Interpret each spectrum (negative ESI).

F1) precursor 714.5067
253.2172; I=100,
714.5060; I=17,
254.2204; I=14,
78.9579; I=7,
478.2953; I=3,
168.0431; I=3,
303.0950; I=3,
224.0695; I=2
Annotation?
Ion formula probably C39H73NO8P-. This ion alone may not settle the call. Eluted at 6.3 min. CE 40.

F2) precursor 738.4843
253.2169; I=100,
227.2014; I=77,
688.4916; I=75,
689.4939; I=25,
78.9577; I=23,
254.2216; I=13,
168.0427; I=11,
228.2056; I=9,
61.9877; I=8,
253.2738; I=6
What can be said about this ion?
Ion formula probably C38H74ClNO8P-. Eluted at 6.3 min. CE 40.

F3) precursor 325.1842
325.1841; I=100 [C18H29O3S- (precursor)],
183.0114; I=38 [C8H7O3S-],
184.0176; I=8,
197.0268; I=1,
170.0034; I=1,
198.0349; I=1,
119.0492; I=1,
185.0126; I=1,
239.0752; I=1,
225.0582; I=1
What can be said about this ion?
[M-H]- of C18H30O3S; a weak lead is 4-dodecan-6-ylbenzenesulfonic acid, CCCCCCC(CCCCC)c1ccc(S(=O)(=O)O)cc1 or something close to it. Class: Benzene and substituted derivatives. Confidence 0.52. Eluted at 6.3 min. CE 40.
Ranked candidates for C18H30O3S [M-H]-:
30% 4-dodecan-3-ylbenzenesulfonic acid, CCCCCCCCCC(CC)c1ccc(S(=O)(=O)O)cc1
9% 4-dodecan-2-ylbenzenesulfonic acid, CCCCCCCCCCC(C)c1ccc(S(=O)(=O)O)cc1
3% 4-dodecan-6-ylbenzenesulfonic acid, CCCCCCC(CCCCC)c1ccc(S(=O)(=O)O)cc1
3% 4-(4,6,8-trimethylnonan-3-yl)benzenesulfonic acid, CCC(c1ccc(S(=O)(=O)O)cc1)C(C)CC(C)CC(C)C
55% none of these

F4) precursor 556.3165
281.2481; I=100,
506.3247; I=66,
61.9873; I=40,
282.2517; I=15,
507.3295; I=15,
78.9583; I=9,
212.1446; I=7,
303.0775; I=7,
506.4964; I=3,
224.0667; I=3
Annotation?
Ion formula C26H52ClNO7P-; adduct and structure open. Eluted at 6.3 min. CE 40.

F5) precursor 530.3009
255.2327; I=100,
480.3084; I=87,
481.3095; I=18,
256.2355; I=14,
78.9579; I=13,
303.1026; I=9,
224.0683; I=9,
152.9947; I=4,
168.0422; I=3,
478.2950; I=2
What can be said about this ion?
Ion formula C24H50ClNO7P-; adduct and structure open. Eluted at 6.4 min. CE 40.

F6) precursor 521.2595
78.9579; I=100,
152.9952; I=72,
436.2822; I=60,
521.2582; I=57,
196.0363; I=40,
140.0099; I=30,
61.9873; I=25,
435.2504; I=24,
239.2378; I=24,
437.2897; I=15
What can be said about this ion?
Ion formula probably C29H43ClO4P-. This ion alone may not settle the call. Eluted at 6.4 min. CE 40.

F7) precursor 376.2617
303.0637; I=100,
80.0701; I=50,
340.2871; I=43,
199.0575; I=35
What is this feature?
Ion formula probably C20H39ClNO3-. Much of the strong signal is not assigned to this ion. Eluted at 6.4 min. CE 40.

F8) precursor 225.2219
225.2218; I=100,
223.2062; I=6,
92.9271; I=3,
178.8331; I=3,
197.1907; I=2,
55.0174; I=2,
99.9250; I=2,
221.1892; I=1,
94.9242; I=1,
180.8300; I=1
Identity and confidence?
Likely formula C15H30O ([M-H]-, ion C15H29O-). Eluted at 6.4 min. CE 40.

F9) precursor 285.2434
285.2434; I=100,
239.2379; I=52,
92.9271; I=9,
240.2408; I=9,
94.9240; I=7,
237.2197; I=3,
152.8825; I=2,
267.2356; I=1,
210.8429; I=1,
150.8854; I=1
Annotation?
Ion formula probably C17H33O3-. This ion alone may not settle the call. Eluted at 6.4 min. CE 40.

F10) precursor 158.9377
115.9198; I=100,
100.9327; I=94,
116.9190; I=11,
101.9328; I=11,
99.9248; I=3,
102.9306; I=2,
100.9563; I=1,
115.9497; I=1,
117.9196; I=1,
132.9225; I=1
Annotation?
Reads as inorganic or metal-containing ion. Confidence 0.80. The spectrum may be mixed. Eluted at 6.4 min. CE 40.

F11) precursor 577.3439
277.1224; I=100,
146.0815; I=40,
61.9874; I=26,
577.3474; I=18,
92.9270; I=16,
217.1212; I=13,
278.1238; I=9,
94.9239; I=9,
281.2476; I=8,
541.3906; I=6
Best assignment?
Candidate ion formulas, none certain: C26H49N4O10-, score 0.22. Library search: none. Eluted at 6.5 min. CE 40.

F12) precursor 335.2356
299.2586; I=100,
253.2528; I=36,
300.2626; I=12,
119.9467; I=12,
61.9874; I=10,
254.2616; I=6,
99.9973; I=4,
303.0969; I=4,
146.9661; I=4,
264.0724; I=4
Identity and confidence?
Ion formula C18H36ClO3-; adduct and structure open. Eluted at 6.5 min. CE 40.

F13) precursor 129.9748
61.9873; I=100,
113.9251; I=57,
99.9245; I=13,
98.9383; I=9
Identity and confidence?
Reads as inorganic or metal-containing ion. Confidence 0.80. Eluted at 6.5 min. CE 40.

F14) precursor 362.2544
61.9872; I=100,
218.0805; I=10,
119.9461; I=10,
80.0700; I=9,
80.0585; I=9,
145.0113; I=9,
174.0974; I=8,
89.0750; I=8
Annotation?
Ion formula probably C18H36NO6-. Confidence 0.72. Eluted at 6.5 min. CE 40.

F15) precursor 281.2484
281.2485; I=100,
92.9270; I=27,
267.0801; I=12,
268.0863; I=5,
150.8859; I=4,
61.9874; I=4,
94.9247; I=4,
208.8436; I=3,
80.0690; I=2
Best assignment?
Ion formula probably C18H33O2-. May be an in-source fragment. Eluted at 6.5 min. CE 40.

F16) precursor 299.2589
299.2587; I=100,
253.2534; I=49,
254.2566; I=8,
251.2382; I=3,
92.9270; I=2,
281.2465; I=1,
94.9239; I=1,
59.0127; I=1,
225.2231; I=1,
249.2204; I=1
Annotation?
Ion formula C18H35O3-; adduct and structure open. Eluted at 6.5 min. CE 40.

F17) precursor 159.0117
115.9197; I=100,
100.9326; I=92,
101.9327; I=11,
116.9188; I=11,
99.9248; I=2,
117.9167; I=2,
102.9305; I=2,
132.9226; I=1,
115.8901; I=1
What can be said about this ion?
Reads as inorganic or metal-containing ion. Confidence 0.80. The spectrum may be mixed. Eluted at 6.5 min. CE 40.

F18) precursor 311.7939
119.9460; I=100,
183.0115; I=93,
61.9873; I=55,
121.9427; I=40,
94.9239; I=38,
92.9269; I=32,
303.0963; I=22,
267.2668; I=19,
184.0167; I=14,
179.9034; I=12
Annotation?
Reads as inorganic or metal-containing ion. Confidence 0.80. Eluted at 6.6 min. CE 40.

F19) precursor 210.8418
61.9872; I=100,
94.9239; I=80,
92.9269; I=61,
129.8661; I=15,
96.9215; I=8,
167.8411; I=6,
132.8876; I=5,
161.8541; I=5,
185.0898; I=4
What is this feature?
Reads as inorganic or metal-containing ion. Confidence 0.80. Eluted at 6.6 min. CE 40.

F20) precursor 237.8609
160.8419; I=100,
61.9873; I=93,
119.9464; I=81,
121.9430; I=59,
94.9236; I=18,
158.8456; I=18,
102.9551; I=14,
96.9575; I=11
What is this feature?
Reads as inorganic or metal-containing ion. Confidence 0.80. Eluted at 6.6 min. CE 40.

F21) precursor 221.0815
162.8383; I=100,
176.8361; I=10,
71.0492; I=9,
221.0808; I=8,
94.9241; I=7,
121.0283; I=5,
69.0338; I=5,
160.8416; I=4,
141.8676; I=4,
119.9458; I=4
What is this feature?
Ion formula C12H13O4-; adduct and structure open. Much of the strong signal is not assigned to this ion. Eluted at 6.6 min. CE 40.

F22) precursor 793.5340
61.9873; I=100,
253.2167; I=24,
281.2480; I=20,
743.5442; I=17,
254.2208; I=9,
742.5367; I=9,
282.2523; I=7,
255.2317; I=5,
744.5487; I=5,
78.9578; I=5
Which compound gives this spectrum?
Ion formula probably C42H80ClNO8P-. What was isolated is the M+1 isotope of that ion. Confidence 0.72. Eluted at 6.7 min. CE 40.

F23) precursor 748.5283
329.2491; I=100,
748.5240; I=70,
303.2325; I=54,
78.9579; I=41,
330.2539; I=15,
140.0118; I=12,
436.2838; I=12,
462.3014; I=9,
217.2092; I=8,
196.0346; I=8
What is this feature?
Ion formula C43H75NO7P-; adduct and structure open. This scan alone may not settle the call. Eluted at 7.1 min. CE 40.

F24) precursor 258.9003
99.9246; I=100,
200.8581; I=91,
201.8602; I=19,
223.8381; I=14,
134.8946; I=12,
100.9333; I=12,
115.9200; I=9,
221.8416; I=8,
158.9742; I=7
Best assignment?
Reads as inorganic or metal-containing ion. Confidence 0.80. Eluted at 7.1 min. CE 40.

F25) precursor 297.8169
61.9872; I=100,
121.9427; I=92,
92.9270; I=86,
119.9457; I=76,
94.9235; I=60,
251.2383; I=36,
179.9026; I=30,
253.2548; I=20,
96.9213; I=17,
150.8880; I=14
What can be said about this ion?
Reads as inorganic or metal-containing ion. Confidence 0.80. Eluted at 7.2 min. CE 40.

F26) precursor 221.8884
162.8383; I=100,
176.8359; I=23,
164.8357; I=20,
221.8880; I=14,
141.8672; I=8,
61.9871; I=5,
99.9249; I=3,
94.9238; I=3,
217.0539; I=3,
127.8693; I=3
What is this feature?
Reads as inorganic or metal-containing ion. Confidence 0.80. Eluted at 7.2 min. CE 40.

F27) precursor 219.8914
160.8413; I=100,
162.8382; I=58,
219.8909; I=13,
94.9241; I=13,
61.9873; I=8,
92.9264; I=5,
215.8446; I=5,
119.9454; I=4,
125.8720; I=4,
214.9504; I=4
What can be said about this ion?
Reads as inorganic or metal-containing ion. Confidence 0.80. Eluted at 7.3 min. CE 40.

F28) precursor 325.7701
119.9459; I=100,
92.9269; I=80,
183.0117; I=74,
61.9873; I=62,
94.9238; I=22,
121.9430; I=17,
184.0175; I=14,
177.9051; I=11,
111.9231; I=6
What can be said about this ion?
Reads as inorganic or metal-containing ion. Confidence 0.80. Eluted at 7.3 min. CE 40.

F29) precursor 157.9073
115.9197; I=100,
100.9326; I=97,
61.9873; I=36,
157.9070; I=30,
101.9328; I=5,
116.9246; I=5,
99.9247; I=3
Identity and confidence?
Reads as inorganic or metal-containing ion. Confidence 0.80. Eluted at 7.3 min. CE 40.

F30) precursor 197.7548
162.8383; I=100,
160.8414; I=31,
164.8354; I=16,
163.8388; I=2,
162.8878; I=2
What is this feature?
Reads as inorganic or metal-containing ion. Confidence 0.80. The spectrum may be mixed. Eluted at 7.3 min. CE 40.

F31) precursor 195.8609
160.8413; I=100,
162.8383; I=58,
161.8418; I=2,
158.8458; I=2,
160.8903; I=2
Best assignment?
Reads as inorganic or metal-containing ion. Confidence 0.80. The spectrum may be mixed. Eluted at 7.3 min. CE 40.

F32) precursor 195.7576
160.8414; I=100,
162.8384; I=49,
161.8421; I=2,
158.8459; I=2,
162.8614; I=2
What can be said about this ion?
Reads as inorganic or metal-containing ion. Confidence 0.80. The spectrum may be mixed. Eluted at 7.3 min. CE 40.

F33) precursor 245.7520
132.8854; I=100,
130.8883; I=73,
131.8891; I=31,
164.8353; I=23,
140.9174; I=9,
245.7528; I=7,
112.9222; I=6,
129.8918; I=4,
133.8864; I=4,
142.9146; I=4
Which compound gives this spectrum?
Reads as inorganic or metal-containing ion. Confidence 0.80. The spectrum may be mixed. Eluted at 7.3 min. CE 40.

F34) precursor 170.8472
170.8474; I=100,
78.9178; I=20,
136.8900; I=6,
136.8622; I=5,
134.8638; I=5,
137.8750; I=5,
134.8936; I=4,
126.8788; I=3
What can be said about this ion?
Reads as inorganic or metal-containing ion. Confidence 0.80. Eluted at 7.3 min. CE 40.

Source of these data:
Species: Homo sapiens
Acquired on: Thermo Q Exactive HF-X Orbitrap
Preparation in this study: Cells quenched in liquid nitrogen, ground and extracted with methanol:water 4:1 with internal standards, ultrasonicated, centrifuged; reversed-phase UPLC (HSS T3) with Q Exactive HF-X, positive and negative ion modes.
Genotype: ESRP1 knockdown (shRNA)
Material: gastric cancer cells
Strain: SNU-668 Erastin-resistant
Method: negative ion mode
Run details: sample source: siESRP1_5
Data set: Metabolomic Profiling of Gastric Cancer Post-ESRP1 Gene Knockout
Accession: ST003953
